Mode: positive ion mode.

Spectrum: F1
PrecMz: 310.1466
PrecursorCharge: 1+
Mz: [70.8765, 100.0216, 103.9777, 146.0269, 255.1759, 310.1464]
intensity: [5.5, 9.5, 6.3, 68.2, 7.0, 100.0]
assignment: [null, "C4H6NS+", null, "C5H8NO2S+ loss of C11H16O", null, "C16H24NO3S+ precursor"]
Assignment: Ion formula probably C16H24NO3S+. This scan alone may not settle the call. Retention 1.9 min.
Chance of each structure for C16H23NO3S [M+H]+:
- CCC(C)(C)c1ccc(OCC2NC(C(=O)O)CS2)cc1: 24%
- Cc1ccc(C(C)(C)C)c(OCC2NC(C(=O)O)CS2)c1: 7%
- something else: 69%

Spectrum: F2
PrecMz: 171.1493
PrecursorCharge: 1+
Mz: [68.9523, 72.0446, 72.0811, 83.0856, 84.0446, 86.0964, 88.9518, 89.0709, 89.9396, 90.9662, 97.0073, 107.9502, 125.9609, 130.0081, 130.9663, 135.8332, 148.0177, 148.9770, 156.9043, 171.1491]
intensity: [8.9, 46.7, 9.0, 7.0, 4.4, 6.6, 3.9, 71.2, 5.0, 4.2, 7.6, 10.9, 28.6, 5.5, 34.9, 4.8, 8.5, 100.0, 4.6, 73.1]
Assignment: Ion formula probably C9H19N2O+. Retention 2.3 min.

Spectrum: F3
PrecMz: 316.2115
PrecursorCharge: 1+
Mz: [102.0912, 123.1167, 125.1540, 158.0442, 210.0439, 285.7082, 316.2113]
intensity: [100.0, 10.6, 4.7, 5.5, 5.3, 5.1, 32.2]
assignment: ["C5H12NO+", "C9H15+ loss of C7H15NO5", null, "C6H8NO4+ loss of C10H22O", null, null, "C16H30NO5+ precursor"]
Assignment: Ion formula probably C16H30NO5+. Retention 2.1 min.

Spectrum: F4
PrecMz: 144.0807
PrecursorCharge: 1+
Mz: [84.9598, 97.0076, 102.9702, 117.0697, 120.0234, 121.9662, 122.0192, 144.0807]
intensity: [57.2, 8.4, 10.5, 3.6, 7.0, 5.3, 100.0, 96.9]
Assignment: Reads as inorganic or metal-containing ion. This scan alone may not settle the call. Retention 1.5 min.

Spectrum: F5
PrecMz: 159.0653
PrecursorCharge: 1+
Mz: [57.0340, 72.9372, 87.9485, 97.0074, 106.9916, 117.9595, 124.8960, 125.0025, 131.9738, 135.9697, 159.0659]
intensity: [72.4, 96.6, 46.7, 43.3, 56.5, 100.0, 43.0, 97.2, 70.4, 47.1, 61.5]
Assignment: Ion formula probably C7H11O4+. This scan alone may not settle the call. Retention 2.2 min.

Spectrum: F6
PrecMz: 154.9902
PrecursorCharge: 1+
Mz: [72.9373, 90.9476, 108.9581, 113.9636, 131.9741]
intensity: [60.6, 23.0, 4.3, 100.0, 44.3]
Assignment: Reads as inorganic or metal-containing ion. Retention 2.1 min.

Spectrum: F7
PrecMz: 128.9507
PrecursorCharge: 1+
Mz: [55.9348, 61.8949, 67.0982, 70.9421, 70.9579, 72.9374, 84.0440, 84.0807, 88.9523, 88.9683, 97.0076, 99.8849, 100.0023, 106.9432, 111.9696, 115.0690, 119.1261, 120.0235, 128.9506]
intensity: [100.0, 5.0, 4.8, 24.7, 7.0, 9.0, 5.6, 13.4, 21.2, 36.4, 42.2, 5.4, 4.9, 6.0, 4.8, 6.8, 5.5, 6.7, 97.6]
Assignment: Reads as inorganic or metal-containing ion. Retention 2.0 min.

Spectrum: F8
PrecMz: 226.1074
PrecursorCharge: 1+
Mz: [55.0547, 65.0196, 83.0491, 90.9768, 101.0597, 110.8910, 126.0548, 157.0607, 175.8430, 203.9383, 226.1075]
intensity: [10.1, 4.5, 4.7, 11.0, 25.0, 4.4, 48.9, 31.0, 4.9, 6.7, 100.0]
assignment: ["C4H7+ loss of C7H9NO4", null, "C5H7O+ loss of C6H9NO3", null, "C5H9O2+ loss of C6H7NO2", null, "C6H8NO2+ loss of C5H8O2", null, null, null, "C11H16NO4+ precursor"]
Assignment: C11H16NO4+; most likely C11H15NO4 as [M+H]+. No structure assigned. This scan alone may not settle the call. Retention 1.7 min.
Chance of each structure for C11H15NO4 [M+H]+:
- Cc1c(O)c(=O)ccn1C1CCC(CO)O1: 18%
- Cc1cn(C2CCC(CO)O2)c(=O)cc1O: 3%
- something else: 79%

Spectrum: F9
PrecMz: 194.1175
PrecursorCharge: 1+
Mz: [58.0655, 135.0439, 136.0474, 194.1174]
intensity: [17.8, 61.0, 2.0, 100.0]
assignment: ["C3H8N+ loss of C8H8O2", "C8H7O2+ loss of C3H9N", null, "C11H16NO2+ precursor"]
Assignment: [M]+ of C11H16NO2; best candidate, uncertain: (4-carboxyphenyl)methyl-trimethylazanium, C[N+](C)(C)Cc1ccc(C(=O)O)cc1. Retention 2.0 min.
Chance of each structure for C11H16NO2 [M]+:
- (4-carboxyphenyl)methyl-trimethylazanium, C[N+](C)(C)Cc1ccc(C(=O)O)cc1: 57%
- (3-carboxyphenyl)methyl-trimethylazanium, C[N+](C)(C)Cc1cccc(C(=O)O)c1: 6%
- something else: 37%

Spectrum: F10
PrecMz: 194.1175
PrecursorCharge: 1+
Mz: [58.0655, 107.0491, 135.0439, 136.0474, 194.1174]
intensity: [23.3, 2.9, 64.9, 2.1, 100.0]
assignment: ["C3H8N+ loss of C8H8O2", "C7H7O+ loss of C4H9NO", "C8H7O2+ loss of C3H9N", null, "C11H16NO2+ precursor"]
Assignment: [M]+ of C11H16NO2; best candidate, uncertain: (4-carboxyphenyl)methyl-trimethylazanium, C[N+](C)(C)Cc1ccc(C(=O)O)cc1. Retention 1.5 min.
Chance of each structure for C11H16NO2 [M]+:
- (4-carboxyphenyl)methyl-trimethylazanium, C[N+](C)(C)Cc1ccc(C(=O)O)cc1: 58%
- (3-carboxyphenyl)methyl-trimethylazanium, C[N+](C)(C)Cc1cccc(C(=O)O)c1: 6%
- something else: 36%

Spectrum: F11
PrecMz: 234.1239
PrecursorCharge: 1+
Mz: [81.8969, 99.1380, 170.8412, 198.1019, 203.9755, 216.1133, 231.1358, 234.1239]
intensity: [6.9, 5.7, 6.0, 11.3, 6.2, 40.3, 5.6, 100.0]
assignment: [null, null, null, "C12H12N3+ loss of 2 H2O", null, "C12H14N3O+ loss of H2O", null, "C12H16N3O2+ precursor"]
Assignment: Ion formula probably C12H16N3O2+. Retention 2.3 min.

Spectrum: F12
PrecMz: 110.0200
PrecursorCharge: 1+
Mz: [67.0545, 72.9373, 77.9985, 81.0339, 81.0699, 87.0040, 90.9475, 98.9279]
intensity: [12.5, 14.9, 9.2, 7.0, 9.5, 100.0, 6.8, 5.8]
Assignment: Likely magnesium adduct ion: MgC2H4N3O+. This scan alone may not settle the call. Retention 1.9 min.

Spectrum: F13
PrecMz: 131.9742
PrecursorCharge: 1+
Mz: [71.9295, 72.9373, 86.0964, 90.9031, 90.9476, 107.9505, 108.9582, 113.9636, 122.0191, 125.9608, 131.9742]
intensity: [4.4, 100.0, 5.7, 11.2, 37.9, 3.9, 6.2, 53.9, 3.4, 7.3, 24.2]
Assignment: Reads as inorganic or metal-containing ion. Retention 2.1 min.

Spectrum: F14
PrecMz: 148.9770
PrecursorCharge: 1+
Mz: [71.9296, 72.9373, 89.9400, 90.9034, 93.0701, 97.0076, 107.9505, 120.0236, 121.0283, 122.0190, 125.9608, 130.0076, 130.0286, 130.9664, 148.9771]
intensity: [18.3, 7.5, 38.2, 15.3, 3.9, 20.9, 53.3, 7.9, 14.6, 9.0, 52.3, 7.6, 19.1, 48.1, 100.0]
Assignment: Reads as inorganic or metal-containing ion. Retention 1.5 min.

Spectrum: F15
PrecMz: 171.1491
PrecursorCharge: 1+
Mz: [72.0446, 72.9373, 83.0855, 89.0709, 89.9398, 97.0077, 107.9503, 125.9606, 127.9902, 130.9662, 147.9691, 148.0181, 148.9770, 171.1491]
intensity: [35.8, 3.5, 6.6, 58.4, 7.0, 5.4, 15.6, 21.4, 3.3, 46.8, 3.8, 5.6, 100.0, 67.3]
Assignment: Ion formula probably C9H19N2O+. Some main peaks are unassigned, so the spectrum may be mixed. Retention 1.6 min.

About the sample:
Species: Rattus
Mass spectrometer: Q Exactive
Preparation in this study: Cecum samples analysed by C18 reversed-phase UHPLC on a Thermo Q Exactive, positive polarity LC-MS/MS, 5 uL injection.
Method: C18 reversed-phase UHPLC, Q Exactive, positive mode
Material: cecum
Project: SEED - Rat Cecum
Keywords: SEED, CMI, rat, cecum
Accession: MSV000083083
